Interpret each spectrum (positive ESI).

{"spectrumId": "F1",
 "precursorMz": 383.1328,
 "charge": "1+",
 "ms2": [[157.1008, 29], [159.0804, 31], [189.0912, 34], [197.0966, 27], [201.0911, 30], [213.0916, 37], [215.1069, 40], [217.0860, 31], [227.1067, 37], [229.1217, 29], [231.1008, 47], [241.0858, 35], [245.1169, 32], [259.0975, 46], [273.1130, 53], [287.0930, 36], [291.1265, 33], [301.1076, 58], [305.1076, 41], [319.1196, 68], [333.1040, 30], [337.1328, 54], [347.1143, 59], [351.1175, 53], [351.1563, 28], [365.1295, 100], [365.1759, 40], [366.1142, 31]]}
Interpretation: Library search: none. Formula: undetermined. By mass alone: 157.1008 C12H13+. tR 2.9 min.

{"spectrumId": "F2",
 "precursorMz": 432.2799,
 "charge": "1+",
 "ms2": [[87.0441, 5, "C4H7O2+"], [89.0598, 100, "C4H9O2+ from *CCOCCO"], [107.0703, 2], [131.0703, 3], [133.0859, 69, "C6H13O3+ from *CCOCCOCCO"], [177.1122, 19, "C8H17O4+ from *CCOCCOCCOCCO"], [221.1380, 2], [273.1118, 2], [277.1076, 2], [291.1228, 2], [301.1074, 2], [319.0809, 2], [319.1175, 2], [323.1112, 2], [327.2003, 3], [333.0962, 2], [333.1335, 2], [351.1073, 4], [351.1446, 2], [361.1318, 2], [369.1144, 2], [371.2300, 2], [379.0957, 3], [379.1426, 3], [397.1047, 4], [397.1591, 3], [415.1224, 2], [415.2535, 16, "C18H39O10+"]]}
Interpretation: [M+NH4]+ of C18H38O10, probably Nonaethylene glycol, OCCOCCOCCOCCOCCOCCOCCOCCOCCO. Class: Organooxygen compounds. tR 2.9 min.
Chance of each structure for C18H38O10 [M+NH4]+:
  Nonaethylene glycol, OCCOCCOCCOCCOCCOCCOCCOCCOCCO (0.86)
  none of these (0.14)

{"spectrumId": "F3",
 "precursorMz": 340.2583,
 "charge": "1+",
 "ms2": [[96.0808, 25, "C6H10N+"], [113.1073, 11, "C6H13N2+"], [114.0913, 24, "C6H12NO+"], [209.1648, 56, "C12H21N2O+"], [216.1007, 2], [226.1914, 6, "C12H24N3O+"], [227.1755, 23, "C12H23N2O2+"], [234.1133, 2], [248.1276, 3], [262.1078, 5], [276.1241, 5], [277.1092, 3], [280.1188, 3], [280.1534, 3], [290.1025, 3], [294.1341, 4], [304.1187, 3], [304.1551, 3], [305.1023, 4], [305.1396, 3], [308.1139, 5], [322.0913, 2], [322.1292, 11], [322.1662, 6], [322.2490, 100, "C18H32N3O2+"], [323.1156, 5], [323.1572, 5], [340.2590, 85, "C18H34N3O3+ precursor"]]}
Interpretation: [M+H]+ of C18H33N3O3; best candidate, uncertain: O=C1CCCCCNC(=O)CCCCCNC(=O)CCCCCN1. Class: Lactams. tR 2.9 min.
Chance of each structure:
  O=C1CCCCCNC(=O)CCCCCNC(=O)CCCCCN1 as [M+H]+ (0.68)
  6-[6-(6-aminohexanoylamino)hexanoylamino]hexanoic acid, NCCCCCC(=O)NCCCCCC(=O)NCCCCCC(=O)O as [M+H-H2O]+ (0.03)
  none of these (0.29)

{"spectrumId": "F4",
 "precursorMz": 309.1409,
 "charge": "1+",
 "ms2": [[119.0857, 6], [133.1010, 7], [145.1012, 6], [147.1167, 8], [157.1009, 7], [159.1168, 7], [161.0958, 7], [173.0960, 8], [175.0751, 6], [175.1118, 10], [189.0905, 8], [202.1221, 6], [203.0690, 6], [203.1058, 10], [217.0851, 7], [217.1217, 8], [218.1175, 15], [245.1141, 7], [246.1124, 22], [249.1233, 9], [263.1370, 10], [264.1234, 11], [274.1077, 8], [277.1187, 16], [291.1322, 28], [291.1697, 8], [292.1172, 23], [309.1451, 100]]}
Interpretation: Probably not a sample metabolite as such: calcium adduct ion, CaC10H27N3O3S+. tR 2.9 min.

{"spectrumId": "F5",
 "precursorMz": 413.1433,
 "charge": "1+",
 "ms2": [[119.0856, 44, "C9H11+"], [159.0800, 62, "C11H11O+"], [175.0751, 49, "C11H11O2+"], [185.0953, 51, "C13H13O+"], [215.1063, 61, "C14H15O2+"], [227.1076, 48], [229.0868, 49, "C14H13O3+"], [243.1010, 82, "C15H15O3+"], [247.0949, 45], [257.1165, 43, "C16H17O3+"], [261.1112, 52, "C15H17O4+"], [271.0964, 82, "C16H15O4+"], [285.1125, 49, "C17H17O4+"], [289.1075, 65, "C16H17O5+"], [299.0917, 44, "C17H15O5+"], [303.1234, 49, "C17H19O5+"], [317.1030, 56, "C17H17O6+"], [331.1179, 77, "C18H19O6+"], [335.1168, 58], [345.0962, 43, "C18H17O7+"], [349.1299, 100], [363.1083, 46, "C18H19O8+"], [367.1404, 49], [377.1232, 99, "C19H21O8+"], [378.1175, 71], [395.1392, 88], [396.1255, 63], [413.1389, 74]]}
Interpretation: Ion C19H25O10+, likely [M+H]+ of C19H24O10; structure open. tR 3.0 min.

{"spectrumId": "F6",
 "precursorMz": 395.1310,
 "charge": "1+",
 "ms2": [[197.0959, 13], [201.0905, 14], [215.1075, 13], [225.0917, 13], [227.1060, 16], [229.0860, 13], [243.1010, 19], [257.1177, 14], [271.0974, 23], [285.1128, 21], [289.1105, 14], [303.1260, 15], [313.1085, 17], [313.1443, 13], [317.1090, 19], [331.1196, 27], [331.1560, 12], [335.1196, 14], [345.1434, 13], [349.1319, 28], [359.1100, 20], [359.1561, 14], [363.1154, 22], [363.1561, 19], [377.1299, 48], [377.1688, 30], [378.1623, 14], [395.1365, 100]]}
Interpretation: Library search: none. Formula: undetermined. Neutral losses: 2 H2O to 359.1100. tR 3.0 min.

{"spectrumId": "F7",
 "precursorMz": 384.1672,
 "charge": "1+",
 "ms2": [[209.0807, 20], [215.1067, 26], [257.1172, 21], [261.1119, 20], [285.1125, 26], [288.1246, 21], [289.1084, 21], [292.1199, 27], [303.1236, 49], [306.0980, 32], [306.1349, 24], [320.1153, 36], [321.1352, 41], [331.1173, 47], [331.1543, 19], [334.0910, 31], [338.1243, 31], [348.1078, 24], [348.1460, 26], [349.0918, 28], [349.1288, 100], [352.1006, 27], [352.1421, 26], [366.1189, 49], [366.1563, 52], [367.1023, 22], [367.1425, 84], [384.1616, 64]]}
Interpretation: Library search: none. Formula: undetermined. Neutral losses: H2O to 366.1563, CH4O to 352.1421, 2 H2O to 348.1460. tR 3.0 min.

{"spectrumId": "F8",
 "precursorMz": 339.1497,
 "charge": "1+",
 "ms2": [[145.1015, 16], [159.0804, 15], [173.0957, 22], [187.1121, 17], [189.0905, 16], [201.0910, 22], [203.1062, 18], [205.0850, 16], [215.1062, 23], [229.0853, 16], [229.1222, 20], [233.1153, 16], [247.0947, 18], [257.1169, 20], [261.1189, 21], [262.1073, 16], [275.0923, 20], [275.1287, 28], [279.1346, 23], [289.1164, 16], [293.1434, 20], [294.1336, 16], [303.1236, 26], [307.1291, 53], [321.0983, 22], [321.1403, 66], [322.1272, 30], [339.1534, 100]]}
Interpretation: Probably not a sample metabolite as such: calcium adduct ion, CaC11H29N3O4S+. tR 3.1 min.

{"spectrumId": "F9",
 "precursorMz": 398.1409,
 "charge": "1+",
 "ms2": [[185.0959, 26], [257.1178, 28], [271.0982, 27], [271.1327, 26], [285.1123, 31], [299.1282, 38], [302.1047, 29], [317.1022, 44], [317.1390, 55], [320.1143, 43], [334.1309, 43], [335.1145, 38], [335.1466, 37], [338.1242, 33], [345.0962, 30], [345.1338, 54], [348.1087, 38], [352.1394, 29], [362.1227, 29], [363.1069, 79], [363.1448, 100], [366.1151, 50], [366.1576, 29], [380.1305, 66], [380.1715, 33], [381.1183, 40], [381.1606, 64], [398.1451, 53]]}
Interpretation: Reads as metal adduct ion. tR 3.1 min.

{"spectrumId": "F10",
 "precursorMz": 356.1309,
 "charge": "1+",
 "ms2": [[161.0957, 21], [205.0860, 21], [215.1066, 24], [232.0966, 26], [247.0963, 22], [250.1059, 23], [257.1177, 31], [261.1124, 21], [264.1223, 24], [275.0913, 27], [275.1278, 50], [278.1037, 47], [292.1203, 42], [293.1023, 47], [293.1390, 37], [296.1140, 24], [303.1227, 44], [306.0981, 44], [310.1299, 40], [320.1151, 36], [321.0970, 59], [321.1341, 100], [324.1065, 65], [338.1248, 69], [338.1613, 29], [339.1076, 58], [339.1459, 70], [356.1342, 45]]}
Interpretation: Best ion formula, uncertain: C16H22NO8+. tR 3.1 min.

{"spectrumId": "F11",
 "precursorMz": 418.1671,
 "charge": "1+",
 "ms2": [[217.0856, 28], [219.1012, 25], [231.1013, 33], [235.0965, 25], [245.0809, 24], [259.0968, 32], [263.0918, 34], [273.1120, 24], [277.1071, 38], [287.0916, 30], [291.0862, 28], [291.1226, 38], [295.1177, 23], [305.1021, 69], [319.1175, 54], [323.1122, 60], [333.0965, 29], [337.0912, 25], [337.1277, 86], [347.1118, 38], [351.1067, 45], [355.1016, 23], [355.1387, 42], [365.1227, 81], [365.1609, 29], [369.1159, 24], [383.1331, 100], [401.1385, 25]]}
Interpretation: Reads as metal adduct ion. tR 3.2 min.

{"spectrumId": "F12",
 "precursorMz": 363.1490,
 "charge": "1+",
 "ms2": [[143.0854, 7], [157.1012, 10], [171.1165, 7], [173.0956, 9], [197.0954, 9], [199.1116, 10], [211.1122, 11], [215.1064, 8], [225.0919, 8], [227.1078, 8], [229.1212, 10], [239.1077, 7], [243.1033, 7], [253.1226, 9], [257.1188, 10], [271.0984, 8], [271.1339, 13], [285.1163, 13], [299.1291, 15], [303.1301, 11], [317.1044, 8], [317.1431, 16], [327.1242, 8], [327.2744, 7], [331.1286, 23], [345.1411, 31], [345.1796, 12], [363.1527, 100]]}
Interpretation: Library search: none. Formula: undetermined. Neutral losses: CH2O2 to 317.1431. By mass alone: 171.1165 C13H15+, 157.1012 C12H13+, 143.0854 C11H11+. tR 3.2 min.

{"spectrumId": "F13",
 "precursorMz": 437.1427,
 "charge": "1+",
 "ms2": [[211.1120, 13, "C15H15O+"], [223.1115, 11, "C16H15O+"], [225.0912, 11, "C15H13O2+"], [241.1221, 11, "C16H17O2+"], [253.1215, 12, "C17H17O2+"], [257.1181, 11, "C16H17O3+"], [269.1180, 12, "C17H17O3+"], [271.0966, 11, "C16H15O4+"], [281.1181, 12, "C18H17O3+"], [285.1118, 11, "C17H17O4+"], [299.0935, 11], [299.1297, 11], [313.1086, 16], [313.1443, 11, "C19H21O4+"], [327.1237, 17, "C19H19O5+"], [345.1361, 11], [355.1555, 12], [359.1157, 21], [373.1271, 23, "C20H21O7+"], [377.1242, 12, "C19H21O8+"], [387.1097, 12], [391.1382, 20, "C20H23O8+"], [401.1165, 14], [405.1176, 15, "C20H21O9+"], [405.1732, 14], [419.1300, 33], [419.1896, 23], [437.1451, 100, "C21H25O10+ precursor"]]}
Interpretation: Best ion formula, uncertain: C21H25O10+. This scan alone may not settle the call. tR 3.2 min.

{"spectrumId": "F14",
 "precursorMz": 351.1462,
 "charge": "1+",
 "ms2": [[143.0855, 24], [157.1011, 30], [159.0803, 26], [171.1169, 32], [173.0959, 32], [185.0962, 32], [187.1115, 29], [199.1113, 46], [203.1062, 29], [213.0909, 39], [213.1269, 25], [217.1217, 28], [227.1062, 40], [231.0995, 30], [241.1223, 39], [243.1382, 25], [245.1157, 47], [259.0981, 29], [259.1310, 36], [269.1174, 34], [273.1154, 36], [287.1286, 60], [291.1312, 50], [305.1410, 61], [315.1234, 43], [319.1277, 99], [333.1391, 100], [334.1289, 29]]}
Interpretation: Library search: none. Formula: undetermined. Neutral losses: CH2O2 to 305.1410. By mass alone: 171.1169 C13H15+, 157.1011 C12H13+, 143.0855 C11H11+. tR 3.3 min.

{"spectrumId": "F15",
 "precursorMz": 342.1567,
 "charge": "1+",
 "ms2": [[175.1119, 18, "C12H15O+"], [177.0907, 22, "C11H13O2+"], [191.1064, 24, "C12H15O2+"], [201.0911, 22, "C13H13O2+"], [203.1059, 19, "C13H15O2+"], [205.1223, 19, "C13H17O2+"], [215.1066, 21, "C14H15O2+"], [219.1013, 27, "C13H15O3+"], [229.0858, 21, "C14H13O3+"], [233.1170, 33, "C14H17O3+"], [246.1132, 19, "C14H16NO3+"], [247.0968, 36, "C15H11N4+"], [261.1123, 56], [264.1235, 33, "C15H14N5+"], [265.1055, 21], [278.1395, 21, "C16H16N5+"], [279.1226, 62], [289.1070, 51], [289.1428, 19, "C15H19N3O3+•"], [292.1189, 31, "C16H14N5O+"], [296.1147, 19, "C15H14N5O2+"], [306.1355, 23, "C17H16N5O+"], [307.1175, 100], [307.1536, 33], [310.1283, 35], [324.1090, 21], [324.1449, 52, "C17H18N5O2+"], [325.1273, 96]]}
Interpretation: Best ion formula, uncertain: C17H20N5O3+. This scan alone may not settle the call. tR 3.3 min.

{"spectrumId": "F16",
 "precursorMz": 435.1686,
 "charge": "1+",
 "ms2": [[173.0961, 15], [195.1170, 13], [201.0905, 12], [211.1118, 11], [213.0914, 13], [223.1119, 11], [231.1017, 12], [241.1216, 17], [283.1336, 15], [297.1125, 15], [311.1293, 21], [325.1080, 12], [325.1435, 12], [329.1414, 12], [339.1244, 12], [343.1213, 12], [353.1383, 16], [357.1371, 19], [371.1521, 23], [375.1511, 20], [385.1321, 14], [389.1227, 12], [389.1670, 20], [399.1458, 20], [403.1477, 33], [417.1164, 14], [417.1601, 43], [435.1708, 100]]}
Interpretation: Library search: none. Formula: undetermined. Neutral losses: CH2O2 + H2O to 371.1521. tR 3.4 min.

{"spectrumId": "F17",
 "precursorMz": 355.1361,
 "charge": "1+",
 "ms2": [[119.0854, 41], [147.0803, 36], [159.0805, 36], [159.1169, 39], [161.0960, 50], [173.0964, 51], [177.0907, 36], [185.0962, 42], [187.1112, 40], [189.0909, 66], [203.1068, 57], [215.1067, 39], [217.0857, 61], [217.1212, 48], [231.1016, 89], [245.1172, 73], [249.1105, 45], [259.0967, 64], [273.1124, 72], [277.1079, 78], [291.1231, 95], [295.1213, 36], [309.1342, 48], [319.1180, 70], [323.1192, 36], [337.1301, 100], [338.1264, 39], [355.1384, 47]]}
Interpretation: Probably not a sample metabolite as such: calcium adduct ion, CaC15H27N2O3S+. tR 3.4 min.

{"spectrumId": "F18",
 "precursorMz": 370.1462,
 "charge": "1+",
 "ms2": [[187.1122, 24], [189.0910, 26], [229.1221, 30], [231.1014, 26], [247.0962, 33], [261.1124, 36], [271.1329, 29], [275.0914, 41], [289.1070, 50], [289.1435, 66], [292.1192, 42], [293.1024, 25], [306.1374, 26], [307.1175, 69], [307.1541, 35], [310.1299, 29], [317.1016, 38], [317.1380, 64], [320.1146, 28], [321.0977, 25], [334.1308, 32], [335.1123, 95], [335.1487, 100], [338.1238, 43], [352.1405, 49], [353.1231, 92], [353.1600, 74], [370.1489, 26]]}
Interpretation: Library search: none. Formula: undetermined. tR 3.4 min.

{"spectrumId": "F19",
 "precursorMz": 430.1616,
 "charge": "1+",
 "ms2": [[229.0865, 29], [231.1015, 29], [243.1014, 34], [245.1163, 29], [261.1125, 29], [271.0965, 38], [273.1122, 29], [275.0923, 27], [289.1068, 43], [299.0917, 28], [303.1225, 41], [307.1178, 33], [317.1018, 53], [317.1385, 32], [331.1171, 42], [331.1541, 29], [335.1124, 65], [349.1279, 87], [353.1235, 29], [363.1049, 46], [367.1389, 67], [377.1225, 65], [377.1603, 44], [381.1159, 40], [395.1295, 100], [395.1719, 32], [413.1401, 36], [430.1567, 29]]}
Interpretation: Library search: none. Formula: undetermined. tR 3.5 min.

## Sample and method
Source given for the study: environmental samples
Acquired on: Q Exactive
Method: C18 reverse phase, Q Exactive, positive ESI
Extract: solid phase extraction (PPL), methanol
Material: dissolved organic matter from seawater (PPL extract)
Project: Lab ETNP 2017 and 2018
Tags: DOM, marine metabolomes
